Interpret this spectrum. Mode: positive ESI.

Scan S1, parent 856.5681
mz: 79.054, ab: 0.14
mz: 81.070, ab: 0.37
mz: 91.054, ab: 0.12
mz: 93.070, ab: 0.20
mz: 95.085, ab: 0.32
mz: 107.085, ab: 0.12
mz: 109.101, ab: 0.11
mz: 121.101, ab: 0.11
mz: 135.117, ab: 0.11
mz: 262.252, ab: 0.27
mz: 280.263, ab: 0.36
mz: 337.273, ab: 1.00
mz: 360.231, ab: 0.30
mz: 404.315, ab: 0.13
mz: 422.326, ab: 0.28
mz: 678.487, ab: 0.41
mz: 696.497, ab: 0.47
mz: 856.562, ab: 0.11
Low-mass fragments fit 109.101 C8H13+, 107.085 C8H11+, 95.085 C7H11+, 93.070 C7H9+, 91.054 C7H7+, 81.070 C6H9+, 79.054 C6H7+. tR 748 s.

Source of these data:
Listed for the study as a whole: Homo sapiens, Solanum lycopersicum
Acquired on: Q Exactive
Method: C18 chromatography, positive mode, Q Exactive
Material: human fecal extract
Extract: 70/30 methanol/water, SPE
Group: mixture percent fecal 1_fecal 2_tomato_serum: 100_0_0_0
Title: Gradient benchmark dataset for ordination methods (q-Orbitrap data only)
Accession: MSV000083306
